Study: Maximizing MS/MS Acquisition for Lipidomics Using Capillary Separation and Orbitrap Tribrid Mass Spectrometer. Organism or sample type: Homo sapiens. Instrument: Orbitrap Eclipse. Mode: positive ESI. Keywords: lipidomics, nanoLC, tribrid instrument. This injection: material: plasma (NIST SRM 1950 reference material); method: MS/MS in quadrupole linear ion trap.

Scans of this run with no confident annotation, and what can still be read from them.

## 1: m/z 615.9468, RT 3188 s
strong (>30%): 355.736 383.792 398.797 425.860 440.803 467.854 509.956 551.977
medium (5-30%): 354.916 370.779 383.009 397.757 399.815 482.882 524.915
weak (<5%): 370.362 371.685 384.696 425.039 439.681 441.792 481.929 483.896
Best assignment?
Likely inorganic or metal-containing ion.

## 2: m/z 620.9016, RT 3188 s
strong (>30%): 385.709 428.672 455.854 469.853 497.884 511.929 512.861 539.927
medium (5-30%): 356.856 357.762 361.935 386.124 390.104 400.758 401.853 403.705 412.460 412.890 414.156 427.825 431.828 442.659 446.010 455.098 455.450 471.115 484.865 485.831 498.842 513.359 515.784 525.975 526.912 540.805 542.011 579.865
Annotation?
Likely inorganic or metal-containing ion.

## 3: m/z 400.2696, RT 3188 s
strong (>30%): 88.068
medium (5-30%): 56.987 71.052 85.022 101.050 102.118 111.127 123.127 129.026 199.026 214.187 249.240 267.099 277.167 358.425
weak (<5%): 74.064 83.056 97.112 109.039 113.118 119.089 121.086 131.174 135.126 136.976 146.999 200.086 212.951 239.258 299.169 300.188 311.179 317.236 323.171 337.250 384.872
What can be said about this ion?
Tentative composition C21H38NO6+. A better scan would help confirm this. Some main peaks are unassigned, so the spectrum may be mixed.

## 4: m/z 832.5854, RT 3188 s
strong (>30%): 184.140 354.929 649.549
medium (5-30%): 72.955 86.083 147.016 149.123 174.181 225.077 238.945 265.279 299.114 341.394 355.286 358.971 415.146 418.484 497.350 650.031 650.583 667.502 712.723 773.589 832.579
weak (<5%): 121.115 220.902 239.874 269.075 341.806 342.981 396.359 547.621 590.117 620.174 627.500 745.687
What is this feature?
Tentative composition C48H83NO8P+. A better scan would help confirm this.

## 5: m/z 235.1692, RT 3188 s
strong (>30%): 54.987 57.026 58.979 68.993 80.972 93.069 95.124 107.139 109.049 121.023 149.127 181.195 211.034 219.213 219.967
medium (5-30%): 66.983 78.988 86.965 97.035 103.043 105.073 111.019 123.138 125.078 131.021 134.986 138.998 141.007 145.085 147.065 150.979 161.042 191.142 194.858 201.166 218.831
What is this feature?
Tentative composition C15H23O2+. Some main peaks are unassigned, so the spectrum may be mixed.

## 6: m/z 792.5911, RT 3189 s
strong (>30%): 184.038 [C11H6NO2+]
medium (5-30%): 96.957 102.066 146.876 314.375 315.173 [C23H23O+] 651.594 775.231 775.579
weak (<5%): 86.117 88.065 120.937 127.132 142.023 152.899 239.151 326.229 331.880 347.331 397.474 431.240 522.713 523.430 526.431 566.813 573.633 580.836 641.600 665.458 725.377 733.419 748.333 774.196
Best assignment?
Tentative composition C46H83NO7P+.

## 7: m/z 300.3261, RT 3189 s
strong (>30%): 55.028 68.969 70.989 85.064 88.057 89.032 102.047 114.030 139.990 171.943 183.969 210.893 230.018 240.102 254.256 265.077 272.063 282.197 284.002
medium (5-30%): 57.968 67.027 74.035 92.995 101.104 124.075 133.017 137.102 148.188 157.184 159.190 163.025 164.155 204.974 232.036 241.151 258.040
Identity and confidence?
Tentative composition C19H42NO+. Some main peaks are unassigned, so the spectrum may be mixed.

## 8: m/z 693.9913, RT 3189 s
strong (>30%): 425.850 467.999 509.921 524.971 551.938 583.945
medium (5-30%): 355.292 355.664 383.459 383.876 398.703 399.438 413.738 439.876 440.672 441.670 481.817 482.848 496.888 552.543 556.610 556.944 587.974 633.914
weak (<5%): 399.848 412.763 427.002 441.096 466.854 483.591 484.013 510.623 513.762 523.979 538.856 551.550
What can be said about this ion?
Likely inorganic or metal-containing ion.

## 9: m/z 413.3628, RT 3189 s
strong (>30%): 102.067
medium (5-30%): 57.022 59.091 71.076 74.009 85.064 [C5H9O+] 100.984 111.132 120.845 123.115 128.952 146.996 225.121 249.104 277.314 312.091 355.789 357.875 371.234
weak (<5%): 59.954 68.929 88.102 94.985 114.871 137.101 153.193 176.097 188.824 267.253 295.143 310.994 325.004 328.342 328.861 357.066 385.312
Identity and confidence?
Tentative composition C25H49O4+.

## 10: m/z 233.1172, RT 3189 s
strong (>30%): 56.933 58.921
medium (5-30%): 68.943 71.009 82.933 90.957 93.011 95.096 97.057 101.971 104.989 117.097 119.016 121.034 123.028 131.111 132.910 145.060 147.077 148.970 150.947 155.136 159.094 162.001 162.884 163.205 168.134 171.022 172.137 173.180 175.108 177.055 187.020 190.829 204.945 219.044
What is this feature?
Neutral losses: C4H8 to 177.055. No formula scored well. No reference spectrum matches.

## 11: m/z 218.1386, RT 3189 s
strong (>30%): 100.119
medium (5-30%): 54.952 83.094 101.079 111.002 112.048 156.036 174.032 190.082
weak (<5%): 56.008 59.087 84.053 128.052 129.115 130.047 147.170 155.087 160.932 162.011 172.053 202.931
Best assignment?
Tentative composition C10H20NO4+. Some main peaks are unassigned, so the spectrum may be mixed.

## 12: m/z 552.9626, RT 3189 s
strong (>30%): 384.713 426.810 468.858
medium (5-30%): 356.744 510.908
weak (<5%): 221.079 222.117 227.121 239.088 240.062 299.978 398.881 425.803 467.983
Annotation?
Likely inorganic or metal-containing ion.

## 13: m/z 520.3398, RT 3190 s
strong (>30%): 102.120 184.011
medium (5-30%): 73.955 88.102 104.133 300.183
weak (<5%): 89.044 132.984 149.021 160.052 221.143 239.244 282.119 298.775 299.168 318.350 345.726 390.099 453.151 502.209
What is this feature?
Tentative composition C26H51NO7P+. A better scan would help confirm this. Some main peaks are unassigned, so the spectrum may be mixed.

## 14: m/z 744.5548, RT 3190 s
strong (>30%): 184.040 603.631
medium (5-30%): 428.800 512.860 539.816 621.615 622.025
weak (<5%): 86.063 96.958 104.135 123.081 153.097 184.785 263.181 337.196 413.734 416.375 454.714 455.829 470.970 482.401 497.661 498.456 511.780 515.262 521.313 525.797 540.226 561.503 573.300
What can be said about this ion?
Tentative composition C41H79NO8P+. A better scan would help confirm this.

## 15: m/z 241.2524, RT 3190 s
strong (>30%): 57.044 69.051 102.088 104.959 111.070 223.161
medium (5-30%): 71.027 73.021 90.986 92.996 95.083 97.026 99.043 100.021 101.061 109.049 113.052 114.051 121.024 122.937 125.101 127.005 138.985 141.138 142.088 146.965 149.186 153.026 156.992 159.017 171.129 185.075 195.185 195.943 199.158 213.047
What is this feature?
No formula scored well. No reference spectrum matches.

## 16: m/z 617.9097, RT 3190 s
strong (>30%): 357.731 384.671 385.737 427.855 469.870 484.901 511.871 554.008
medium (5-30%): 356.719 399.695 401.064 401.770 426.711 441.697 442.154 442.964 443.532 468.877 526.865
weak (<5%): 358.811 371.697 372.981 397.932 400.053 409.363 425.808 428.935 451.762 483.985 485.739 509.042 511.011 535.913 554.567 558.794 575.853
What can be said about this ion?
Likely inorganic or metal-containing ion.
